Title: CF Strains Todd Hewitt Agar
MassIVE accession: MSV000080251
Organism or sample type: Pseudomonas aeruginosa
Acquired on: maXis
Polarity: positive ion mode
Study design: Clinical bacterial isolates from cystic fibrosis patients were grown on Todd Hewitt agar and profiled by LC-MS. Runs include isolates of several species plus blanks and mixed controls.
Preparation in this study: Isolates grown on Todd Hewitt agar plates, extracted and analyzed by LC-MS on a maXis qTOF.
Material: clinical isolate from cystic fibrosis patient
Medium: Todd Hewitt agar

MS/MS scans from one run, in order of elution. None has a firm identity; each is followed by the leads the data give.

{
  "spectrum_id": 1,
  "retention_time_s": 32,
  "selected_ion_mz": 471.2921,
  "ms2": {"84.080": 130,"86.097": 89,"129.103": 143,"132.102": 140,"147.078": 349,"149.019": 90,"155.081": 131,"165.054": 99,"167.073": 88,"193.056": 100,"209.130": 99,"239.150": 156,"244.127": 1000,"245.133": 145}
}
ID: C21H39N6O6+; most likely C21H38N6O6 as [M+H]+. No structure assigned. A better scan would help confirm this. Estimated probability 0.88.
Ranked candidates for C21H38N6O6 [M+H]+: CC(C)C(NC(=O)C(N)CCCCN)C(=O)N1CCCC1C(=O)NC(CCC(N)=O)C(=O)O (in silico) 0.14 | something else 0.86

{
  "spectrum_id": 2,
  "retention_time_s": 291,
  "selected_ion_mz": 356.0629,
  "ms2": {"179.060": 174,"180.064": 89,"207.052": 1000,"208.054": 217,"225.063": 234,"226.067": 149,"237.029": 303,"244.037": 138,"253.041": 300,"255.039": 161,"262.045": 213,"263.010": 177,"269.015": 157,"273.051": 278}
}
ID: Best ion formula, uncertain: C12H14ClF3N3O4+. Estimated probability 0.65.
Ranked candidates for C12H13ClF3N3O4 [M+H]+: Fluchloralin, CCCN(CCCl)c1c([N+](=O)[O-])cc(C(F)(F)F)cc1[N+](=O)[O-] 0.50 | something else 0.50

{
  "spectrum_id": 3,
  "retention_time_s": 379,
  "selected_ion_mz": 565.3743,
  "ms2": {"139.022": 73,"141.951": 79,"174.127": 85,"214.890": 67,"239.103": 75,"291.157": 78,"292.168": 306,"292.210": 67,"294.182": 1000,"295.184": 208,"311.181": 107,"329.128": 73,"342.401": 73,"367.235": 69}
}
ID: Best ion formula, uncertain: C36H50N2NaO2+. Another ion of the same compound would help confirm this. Estimated probability 0.74.

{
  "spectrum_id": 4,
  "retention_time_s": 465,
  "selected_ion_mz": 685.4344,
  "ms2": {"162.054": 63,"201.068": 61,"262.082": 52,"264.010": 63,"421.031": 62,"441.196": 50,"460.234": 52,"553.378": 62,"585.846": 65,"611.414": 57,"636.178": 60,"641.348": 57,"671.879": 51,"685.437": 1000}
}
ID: Best ion formula, uncertain: C42H63NaO4P+. Another ion of the same compound would help confirm this.

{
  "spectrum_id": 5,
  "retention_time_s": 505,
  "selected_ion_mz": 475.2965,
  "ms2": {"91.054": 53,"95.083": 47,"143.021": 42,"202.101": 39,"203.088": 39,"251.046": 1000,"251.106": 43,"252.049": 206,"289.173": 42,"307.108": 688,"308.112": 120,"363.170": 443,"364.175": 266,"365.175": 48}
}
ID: Fragment formulas: 363.170 C20H28O4P+, 307.108 C16H20O4P+. C28H44O4P+; most likely C28H43O4P as [M+H]+. No structure assigned. Class: Organic phosphoric acids and derivatives. Estimated probability 0.86.
Ranked candidates for C28H43O4P [M+H]+: bis(2,4-ditert-butylphenyl) hydrogen phosphate, CC(C)(C)c1ccc(OP(=O)(O)Oc2ccc(C(C)(C)C)cc2C(C)(C)C)c(C(C)(C)C)c1 0.30 | bis(2,6-ditert-butylphenyl) hydrogen phosphate, CC(C)(C)c1cccc(C(C)(C)C)c1OP(=O)(O)Oc1c(C(C)(C)C)cccc1C(C)(C)C 0.07 | CC(C)(C)CC(C)(C)c1ccc(OP(=O)(O)Oc2ccc(C(C)(C)CC(C)(C)C)cc2)cc1 0.04 | bis(3,5-ditert-butylphenyl) hydrogen phosphate, CC(C)(C)c1cc(OP(=O)(O)Oc2cc(C(C)(C)C)cc(C(C)(C)C)c2)cc(C(C)(C)C)c1 0.03 | something else 0.56

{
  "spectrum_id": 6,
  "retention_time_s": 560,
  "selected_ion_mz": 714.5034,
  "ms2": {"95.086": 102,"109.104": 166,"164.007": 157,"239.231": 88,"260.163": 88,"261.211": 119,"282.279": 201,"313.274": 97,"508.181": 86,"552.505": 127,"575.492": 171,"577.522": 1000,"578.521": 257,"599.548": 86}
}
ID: Best ion formula, uncertain: C37H74NNaO8P+. Class: Glycerophospholipids. Estimated probability 0.52.

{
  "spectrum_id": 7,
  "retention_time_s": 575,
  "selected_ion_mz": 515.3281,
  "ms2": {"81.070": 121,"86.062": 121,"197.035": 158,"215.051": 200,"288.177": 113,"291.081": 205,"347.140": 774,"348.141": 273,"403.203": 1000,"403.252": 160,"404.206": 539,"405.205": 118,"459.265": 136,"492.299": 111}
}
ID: Losses from the precursor: C4H8 to 459.265. Main product ions: 459.265 C27H40O4P+, 403.203 C23H32O4P+, 347.140 C19H24O4P+, 197.035 C9H10O3P+. Best ion formula, uncertain: C31H48O4P+.

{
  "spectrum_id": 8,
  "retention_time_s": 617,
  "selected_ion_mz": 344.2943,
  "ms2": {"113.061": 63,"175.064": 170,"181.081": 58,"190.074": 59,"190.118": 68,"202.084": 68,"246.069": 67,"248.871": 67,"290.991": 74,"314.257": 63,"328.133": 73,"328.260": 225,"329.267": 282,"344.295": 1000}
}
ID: Best ion formula, uncertain: C23H38NO+. A better scan would help confirm this.

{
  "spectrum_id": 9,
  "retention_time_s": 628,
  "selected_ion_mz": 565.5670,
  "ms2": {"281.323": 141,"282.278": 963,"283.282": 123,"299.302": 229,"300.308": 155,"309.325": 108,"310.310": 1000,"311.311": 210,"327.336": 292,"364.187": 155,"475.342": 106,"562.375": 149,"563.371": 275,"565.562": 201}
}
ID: Assigned ions: 327.336 C20H43N2O+, 310.310 C20H40NO+, 309.325 C20H41N2+, 299.302 C18H39N2O+, 282.278 C18H36NO+. Best ion formula, uncertain: C36H73N2O2+. Estimated probability 0.58.
Ranked candidates for C36H72N2O2 [M+H]+: N-[2-(hexadecanoylamino)ethyl]octadecanamide, CCCCCCCCCCCCCCCCCC(=O)NCCNC(=O)CCCCCCCCCCCCCCC 0.29 | N-[4-(hexadecanoylamino)butyl]hexadecanamide, CCCCCCCCCCCCCCCC(=O)NCCCCNC(=O)CCCCCCCCCCCCCCC 0.10 | something else 0.61

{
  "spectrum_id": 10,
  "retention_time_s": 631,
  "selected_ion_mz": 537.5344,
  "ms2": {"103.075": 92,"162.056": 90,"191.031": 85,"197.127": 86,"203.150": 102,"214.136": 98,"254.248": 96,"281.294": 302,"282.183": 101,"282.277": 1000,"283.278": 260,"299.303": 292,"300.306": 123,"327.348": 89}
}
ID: Peaks explained: 282.277 C18H36NO+, 281.294 C18H37N2+. Best ion formula, uncertain: C34H69N2O2+. Estimated probability 0.57.
Ranked candidates for C34H68N2O2 [M+H]+: N-[2-(hexadecanoylamino)ethyl]hexadecanamide, CCCCCCCCCCCCCCCC(=O)NCCNC(=O)CCCCCCCCCCCCCCC 0.38 | something else 0.62

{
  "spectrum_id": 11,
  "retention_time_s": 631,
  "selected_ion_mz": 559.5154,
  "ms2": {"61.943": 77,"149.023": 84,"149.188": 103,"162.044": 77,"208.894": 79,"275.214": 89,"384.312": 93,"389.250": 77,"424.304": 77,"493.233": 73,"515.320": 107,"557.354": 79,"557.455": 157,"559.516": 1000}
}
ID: Best ion formula, uncertain: C34H68N2NaO2+. Another ion of the same compound would help confirm this.

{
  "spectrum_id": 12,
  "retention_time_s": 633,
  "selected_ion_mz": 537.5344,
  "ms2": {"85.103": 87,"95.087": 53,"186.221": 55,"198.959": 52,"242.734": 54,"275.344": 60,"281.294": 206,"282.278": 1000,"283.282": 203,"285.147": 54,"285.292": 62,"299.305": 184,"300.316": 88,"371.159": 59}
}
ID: Peaks explained: 299.305 C18H39N2O+, 282.278 C18H36NO+, 281.294 C18H37N2+. Best ion formula, uncertain: C34H69N2O2+. Estimated probability 0.59.
Ranked candidates for C34H68N2O2 [M+H]+: N-[2-(hexadecanoylamino)ethyl]hexadecanamide, CCCCCCCCCCCCCCCC(=O)NCCNC(=O)CCCCCCCCCCCCCCC 0.20 | 2-hexyl-N-[2-(2-hexyldecanoylamino)ethyl]decanamide, CCCCCCCCC(CCCCCC)C(=O)NCCNC(=O)C(CCCCCC)CCCCCCCC 0.04 | something else 0.76

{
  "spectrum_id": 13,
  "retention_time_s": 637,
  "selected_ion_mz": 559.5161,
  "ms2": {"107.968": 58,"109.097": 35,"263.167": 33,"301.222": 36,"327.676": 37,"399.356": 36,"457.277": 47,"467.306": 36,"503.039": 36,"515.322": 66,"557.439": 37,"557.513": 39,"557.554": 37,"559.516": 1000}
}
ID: Best ion formula, uncertain: C34H68N2NaO2+. Another ion of the same compound would help confirm this.

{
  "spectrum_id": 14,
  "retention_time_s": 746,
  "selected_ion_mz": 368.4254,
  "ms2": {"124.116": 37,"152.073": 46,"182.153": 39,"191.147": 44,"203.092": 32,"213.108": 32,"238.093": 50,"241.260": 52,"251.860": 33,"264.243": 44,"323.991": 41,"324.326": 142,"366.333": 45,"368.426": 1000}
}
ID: Best ion formula, uncertain: C25H54N+.

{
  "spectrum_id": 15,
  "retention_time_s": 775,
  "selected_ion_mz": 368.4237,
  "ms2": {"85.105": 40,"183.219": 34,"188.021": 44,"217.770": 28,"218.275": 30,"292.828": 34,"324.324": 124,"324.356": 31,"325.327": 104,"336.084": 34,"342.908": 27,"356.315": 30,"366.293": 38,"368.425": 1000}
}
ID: Best ion formula, uncertain: C25H54N+. A better scan would help confirm this.
